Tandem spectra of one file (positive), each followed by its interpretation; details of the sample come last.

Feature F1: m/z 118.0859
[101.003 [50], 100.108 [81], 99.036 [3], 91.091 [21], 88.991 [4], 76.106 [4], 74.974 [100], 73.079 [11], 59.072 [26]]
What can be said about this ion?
Best ion formula, uncertain: C5H12NO2+. Some main peaks are unassigned, so the spectrum may be mixed. Observed at 6.6 min.

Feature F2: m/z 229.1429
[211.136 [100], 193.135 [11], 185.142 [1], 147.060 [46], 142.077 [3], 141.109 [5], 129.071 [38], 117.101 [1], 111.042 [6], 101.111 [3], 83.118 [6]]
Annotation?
Best ion formula, uncertain: C12H21O4+. This scan alone may not settle the call. Some main peaks are unassigned, so the spectrum may be mixed. Observed at 6.7 min.

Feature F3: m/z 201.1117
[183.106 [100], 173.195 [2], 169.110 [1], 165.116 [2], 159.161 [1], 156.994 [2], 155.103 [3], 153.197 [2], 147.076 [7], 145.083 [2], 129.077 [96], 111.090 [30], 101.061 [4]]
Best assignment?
Best ion formula, uncertain: C10H17O4+. This scan alone may not settle the call. Some main peaks are unassigned, so the spectrum may be mixed. Observed at 6.7 min.

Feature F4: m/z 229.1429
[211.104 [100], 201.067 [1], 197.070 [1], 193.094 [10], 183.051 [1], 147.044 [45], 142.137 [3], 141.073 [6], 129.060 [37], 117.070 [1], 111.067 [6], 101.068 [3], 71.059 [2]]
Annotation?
Best ion formula, uncertain: C12H21O4+. This scan alone may not settle the call. Some main peaks are unassigned, so the spectrum may be mixed. Observed at 6.7 min.

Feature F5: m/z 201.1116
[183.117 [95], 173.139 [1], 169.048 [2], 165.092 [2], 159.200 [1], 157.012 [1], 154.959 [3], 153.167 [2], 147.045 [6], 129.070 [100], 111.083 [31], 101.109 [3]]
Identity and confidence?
Best ion formula, uncertain: C10H17O4+. This scan alone may not settle the call. Some main peaks are unassigned, so the spectrum may be mixed. Observed at 6.7 min.

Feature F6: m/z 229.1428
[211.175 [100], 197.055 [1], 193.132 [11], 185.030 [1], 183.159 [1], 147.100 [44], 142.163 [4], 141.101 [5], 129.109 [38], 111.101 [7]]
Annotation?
Best ion formula, uncertain: C12H21O4+. This scan alone may not settle the call. Some main peaks are unassigned, so the spectrum may be mixed. Observed at 6.7 min.

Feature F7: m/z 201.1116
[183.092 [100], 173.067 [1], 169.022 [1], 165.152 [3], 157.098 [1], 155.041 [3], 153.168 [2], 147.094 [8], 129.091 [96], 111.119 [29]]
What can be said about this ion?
Best ion formula, uncertain: C10H17O4+. This scan alone may not settle the call. Some main peaks are unassigned, so the spectrum may be mixed. Observed at 6.7 min.

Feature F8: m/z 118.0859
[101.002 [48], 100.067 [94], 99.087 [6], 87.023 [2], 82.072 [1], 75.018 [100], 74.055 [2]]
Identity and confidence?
Best ion formula, uncertain: C5H12NO2+. Some main peaks are unassigned, so the spectrum may be mixed. Observed at 6.7 min.

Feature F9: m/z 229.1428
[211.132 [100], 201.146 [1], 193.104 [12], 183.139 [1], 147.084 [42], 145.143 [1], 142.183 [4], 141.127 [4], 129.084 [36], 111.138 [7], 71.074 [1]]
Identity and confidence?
Best ion formula, uncertain: C12H21O4+. This scan alone may not settle the call. Observed at 6.7 min.
Annotated peaks: 211.132 C12H19O3+ (H2O lost)

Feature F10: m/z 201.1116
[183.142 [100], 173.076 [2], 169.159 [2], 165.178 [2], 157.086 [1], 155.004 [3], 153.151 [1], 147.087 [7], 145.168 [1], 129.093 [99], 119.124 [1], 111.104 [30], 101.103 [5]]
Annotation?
Best ion formula, uncertain: C10H17O4+. This scan alone may not settle the call. Some main peaks are unassigned, so the spectrum may be mixed. Observed at 6.7 min.

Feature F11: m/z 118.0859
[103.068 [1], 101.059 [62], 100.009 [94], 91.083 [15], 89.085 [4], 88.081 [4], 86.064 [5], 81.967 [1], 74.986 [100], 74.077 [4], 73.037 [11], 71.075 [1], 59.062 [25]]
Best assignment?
Best ion formula, uncertain: C5H12NO2+. Some main peaks are unassigned, so the spectrum may be mixed. Observed at 6.7 min.

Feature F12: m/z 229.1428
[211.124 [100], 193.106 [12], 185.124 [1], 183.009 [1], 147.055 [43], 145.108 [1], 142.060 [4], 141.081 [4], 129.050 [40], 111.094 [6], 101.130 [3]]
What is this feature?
The ion is C12H21O4+. This scan alone may not settle the call. Some main peaks are unassigned, so the spectrum may be mixed. Observed at 6.7 min.

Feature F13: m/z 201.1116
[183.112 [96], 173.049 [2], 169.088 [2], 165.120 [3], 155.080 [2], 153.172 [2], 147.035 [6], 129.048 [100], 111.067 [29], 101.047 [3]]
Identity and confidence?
Best ion formula, uncertain: C10H17O4+. This scan alone may not settle the call. Some main peaks are unassigned, so the spectrum may be mixed. Observed at 6.7 min.

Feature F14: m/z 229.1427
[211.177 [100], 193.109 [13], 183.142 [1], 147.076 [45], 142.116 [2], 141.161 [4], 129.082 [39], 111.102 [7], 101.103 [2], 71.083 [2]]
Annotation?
Best ion formula, uncertain: C12H21O4+. This scan alone may not settle the call. Some main peaks are unassigned, so the spectrum may be mixed. Observed at 6.8 min.

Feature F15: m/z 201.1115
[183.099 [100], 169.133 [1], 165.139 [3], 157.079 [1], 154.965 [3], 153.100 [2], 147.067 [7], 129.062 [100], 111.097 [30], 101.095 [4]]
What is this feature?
Best ion formula, uncertain: C10H17O4+. This scan alone may not settle the call. Some main peaks are unassigned, so the spectrum may be mixed. Observed at 6.8 min.

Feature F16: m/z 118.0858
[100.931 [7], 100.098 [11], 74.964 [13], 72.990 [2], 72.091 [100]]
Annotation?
The ion is C5H12NO2+. Some main peaks are unassigned, so the spectrum may be mixed. Observed at 6.8 min.

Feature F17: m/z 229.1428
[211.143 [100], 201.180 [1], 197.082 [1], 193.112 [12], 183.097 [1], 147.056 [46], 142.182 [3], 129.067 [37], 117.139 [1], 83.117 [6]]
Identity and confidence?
Best ion formula, uncertain: C12H21O4+. This scan alone may not settle the call. Some main peaks are unassigned, so the spectrum may be mixed. Observed at 6.8 min.

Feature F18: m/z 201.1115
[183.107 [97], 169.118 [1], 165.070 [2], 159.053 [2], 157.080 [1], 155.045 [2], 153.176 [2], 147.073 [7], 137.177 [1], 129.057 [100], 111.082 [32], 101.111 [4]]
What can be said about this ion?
Best ion formula, uncertain: C10H17O4+. This scan alone may not settle the call. Some main peaks are unassigned, so the spectrum may be mixed. Observed at 6.8 min.

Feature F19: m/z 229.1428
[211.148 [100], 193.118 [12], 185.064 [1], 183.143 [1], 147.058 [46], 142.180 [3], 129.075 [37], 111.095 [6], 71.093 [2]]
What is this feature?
The ion is C12H21O4+. This scan alone may not settle the call. Some main peaks are unassigned, so the spectrum may be mixed. Observed at 6.8 min.

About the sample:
Organism: Homo sapiens
MS platform: LTQ Orbitrap Velos (Thermo Scientific)
Material: maternal plasma
Title: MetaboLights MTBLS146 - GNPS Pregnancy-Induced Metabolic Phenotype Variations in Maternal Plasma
Tags: Homo sapiens
Accession: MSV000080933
